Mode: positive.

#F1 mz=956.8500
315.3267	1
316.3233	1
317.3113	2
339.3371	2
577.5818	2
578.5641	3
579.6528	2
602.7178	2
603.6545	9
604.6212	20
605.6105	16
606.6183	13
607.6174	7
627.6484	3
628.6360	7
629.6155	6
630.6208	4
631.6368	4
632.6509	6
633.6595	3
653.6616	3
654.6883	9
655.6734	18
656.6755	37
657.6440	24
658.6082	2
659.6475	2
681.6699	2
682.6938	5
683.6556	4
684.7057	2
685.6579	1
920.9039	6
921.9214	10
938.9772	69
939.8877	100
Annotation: Ion formula probably C61H112NO6+. What was isolated is the M+2 isotope of that ion. It comes off at 4346 s.

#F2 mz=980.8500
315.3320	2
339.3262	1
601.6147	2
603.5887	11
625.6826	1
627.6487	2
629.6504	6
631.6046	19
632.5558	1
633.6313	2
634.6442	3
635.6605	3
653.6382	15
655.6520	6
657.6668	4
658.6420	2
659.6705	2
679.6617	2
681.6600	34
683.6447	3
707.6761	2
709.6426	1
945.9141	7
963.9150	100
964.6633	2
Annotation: Ion formula probably C63H112NO6+. What was isolated is the M+2 isotope of that ion. It comes off at 4347 s.

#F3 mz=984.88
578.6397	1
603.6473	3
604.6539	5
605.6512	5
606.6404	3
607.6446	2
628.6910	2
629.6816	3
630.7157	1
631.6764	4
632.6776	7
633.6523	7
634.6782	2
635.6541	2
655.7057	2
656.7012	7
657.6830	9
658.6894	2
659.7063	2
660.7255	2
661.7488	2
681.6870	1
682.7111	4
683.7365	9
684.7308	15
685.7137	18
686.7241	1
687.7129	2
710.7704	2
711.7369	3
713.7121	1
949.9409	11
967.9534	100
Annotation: Ion formula probably C63H116NO6+. What was isolated is the M+2 isotope of that ion. It comes off at 4382 s.

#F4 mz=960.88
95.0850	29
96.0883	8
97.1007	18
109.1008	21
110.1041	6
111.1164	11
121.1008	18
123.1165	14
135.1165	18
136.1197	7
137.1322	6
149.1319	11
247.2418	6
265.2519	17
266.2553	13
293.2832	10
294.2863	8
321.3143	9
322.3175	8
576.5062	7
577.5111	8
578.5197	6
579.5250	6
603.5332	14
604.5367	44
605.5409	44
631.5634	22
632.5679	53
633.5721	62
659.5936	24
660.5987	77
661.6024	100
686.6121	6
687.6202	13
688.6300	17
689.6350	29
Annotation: Ion formula C61H116NO6+; adduct and structure open. What was isolated is the M+2 isotope of that ion. It comes off at 4401 s.

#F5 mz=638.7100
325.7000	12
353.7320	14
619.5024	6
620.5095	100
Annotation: Reads as inorganic or metal-containing ion. Confidence 0.65. It comes off at 4405 s.

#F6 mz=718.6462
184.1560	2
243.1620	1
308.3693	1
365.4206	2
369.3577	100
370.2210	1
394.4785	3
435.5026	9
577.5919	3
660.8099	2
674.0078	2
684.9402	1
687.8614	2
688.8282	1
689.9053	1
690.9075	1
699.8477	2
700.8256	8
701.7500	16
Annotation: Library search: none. No formula scored well. It comes off at 4414 s.

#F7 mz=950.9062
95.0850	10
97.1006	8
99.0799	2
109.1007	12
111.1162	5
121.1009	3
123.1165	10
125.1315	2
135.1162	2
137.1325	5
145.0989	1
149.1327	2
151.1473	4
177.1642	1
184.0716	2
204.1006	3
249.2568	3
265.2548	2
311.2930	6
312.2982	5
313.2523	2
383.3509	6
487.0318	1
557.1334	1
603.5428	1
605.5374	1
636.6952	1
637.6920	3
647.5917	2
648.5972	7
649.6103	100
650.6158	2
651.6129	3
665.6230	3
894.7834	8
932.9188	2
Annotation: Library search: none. No formula scored well. Fragments with one fitting formula: 123.1165 C9H15+, 111.1162 C8H15+, 109.1007 C8H13+, 97.1006 C7H13+, 95.0850 C7H11+. It comes off at 4433 s.

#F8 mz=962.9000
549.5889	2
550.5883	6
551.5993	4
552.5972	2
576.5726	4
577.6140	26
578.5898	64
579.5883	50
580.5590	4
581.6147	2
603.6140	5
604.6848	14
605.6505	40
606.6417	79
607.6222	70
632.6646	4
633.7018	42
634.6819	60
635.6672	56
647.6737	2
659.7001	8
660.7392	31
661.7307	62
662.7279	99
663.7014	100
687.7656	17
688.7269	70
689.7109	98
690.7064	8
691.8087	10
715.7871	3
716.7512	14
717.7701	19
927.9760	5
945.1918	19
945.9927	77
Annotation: Ion formula probably C61H118NO6+. What was isolated is the M+2 isotope of that ion. It comes off at 4436 s.

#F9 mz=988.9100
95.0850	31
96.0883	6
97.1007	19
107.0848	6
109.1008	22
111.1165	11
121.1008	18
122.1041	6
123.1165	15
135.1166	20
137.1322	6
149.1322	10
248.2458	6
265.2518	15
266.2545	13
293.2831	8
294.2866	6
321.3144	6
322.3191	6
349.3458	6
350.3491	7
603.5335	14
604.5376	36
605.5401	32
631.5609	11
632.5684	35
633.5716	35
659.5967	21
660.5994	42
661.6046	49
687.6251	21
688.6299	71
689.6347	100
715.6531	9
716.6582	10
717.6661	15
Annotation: Ion formula probably C63H120NO6+. What was isolated is the M+2 isotope of that ion. It comes off at 4436 s.

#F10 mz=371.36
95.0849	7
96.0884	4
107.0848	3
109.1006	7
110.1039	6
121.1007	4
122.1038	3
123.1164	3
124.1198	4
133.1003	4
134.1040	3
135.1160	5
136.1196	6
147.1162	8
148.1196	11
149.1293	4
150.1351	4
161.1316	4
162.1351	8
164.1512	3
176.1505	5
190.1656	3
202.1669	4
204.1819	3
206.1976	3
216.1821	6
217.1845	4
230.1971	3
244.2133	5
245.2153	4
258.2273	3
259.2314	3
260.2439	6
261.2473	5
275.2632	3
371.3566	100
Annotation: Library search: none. No formula scored well. Fragments with one fitting formula: 161.1316 C12H17+, 147.1162 C11H15+, 135.1160 C10H15+, 133.1003 C10H13+, 123.1164 C9H15+, 121.1007 C9H13+, 109.1006 C8H13+, 95.0849 C7H11+. It comes off at 4442 s.

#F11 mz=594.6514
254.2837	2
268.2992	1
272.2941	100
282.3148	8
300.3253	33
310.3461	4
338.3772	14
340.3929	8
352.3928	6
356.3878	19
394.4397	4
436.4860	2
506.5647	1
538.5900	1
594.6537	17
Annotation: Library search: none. No formula scored well. It comes off at 4445 s.

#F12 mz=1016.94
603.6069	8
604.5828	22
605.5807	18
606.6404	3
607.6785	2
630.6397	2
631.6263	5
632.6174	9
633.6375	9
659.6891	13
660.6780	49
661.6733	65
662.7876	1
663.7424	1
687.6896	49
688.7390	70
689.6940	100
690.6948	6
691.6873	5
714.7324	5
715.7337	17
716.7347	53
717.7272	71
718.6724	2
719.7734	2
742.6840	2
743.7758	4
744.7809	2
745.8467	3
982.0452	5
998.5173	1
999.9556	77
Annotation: Ion formula probably C65H124NO6+. What was isolated is the M+2 isotope of that ion. It comes off at 4467 s.

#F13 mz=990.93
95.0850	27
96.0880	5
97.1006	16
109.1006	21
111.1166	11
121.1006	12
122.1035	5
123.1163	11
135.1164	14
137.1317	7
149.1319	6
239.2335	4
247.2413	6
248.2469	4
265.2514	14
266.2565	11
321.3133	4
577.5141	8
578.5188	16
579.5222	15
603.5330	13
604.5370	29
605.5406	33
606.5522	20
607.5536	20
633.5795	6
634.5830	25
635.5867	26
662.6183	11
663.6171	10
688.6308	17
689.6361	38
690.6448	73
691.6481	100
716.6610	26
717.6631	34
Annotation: Ion formula probably C63H122NO6+. What was isolated is the M+2 isotope of that ion. Confidence 0.72. It comes off at 4468 s.

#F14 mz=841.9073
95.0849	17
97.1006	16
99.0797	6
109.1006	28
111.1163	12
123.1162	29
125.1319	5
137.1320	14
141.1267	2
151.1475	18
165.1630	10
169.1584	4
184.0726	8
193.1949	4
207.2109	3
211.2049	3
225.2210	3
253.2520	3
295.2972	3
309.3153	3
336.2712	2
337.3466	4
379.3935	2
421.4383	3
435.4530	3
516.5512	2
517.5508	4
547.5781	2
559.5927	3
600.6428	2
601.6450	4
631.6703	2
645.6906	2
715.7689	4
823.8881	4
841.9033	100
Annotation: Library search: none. No formula scored well. Fragments with one fitting formula: 165.1630 C12H21+, 151.1475 C11H19+, 137.1320 C10H17+, 123.1162 C9H15+, 111.1163 C8H15+, 109.1006 C8H13+, 97.1006 C7H13+, 95.0849 C7H11+. It comes off at 4505 s.

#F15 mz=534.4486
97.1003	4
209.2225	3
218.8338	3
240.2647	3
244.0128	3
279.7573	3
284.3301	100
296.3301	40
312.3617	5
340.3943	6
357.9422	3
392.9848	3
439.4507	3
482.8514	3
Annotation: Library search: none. No formula scored well. It comes off at 4513 s.

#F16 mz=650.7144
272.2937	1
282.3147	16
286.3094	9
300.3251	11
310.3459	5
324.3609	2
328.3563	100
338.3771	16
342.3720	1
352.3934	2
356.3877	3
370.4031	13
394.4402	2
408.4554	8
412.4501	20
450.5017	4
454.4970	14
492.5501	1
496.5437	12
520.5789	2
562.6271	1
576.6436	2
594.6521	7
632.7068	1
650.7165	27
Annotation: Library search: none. No formula scored well. It comes off at 4519 s.

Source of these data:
Organism: Homo sapiens
MS platform: LTQ Orbitrap Velos
Preparation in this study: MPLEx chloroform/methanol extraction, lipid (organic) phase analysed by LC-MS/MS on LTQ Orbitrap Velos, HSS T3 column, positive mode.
Sample: extract: MPLEx chloroform phase (lipids); treatment: icMERS-CoV infection; method: lipidomics, positive mode, HSS T3 column, LTQ Orbitrap Velos; material: primary human microvascular endothelial cells; time: 24 h
Dataset: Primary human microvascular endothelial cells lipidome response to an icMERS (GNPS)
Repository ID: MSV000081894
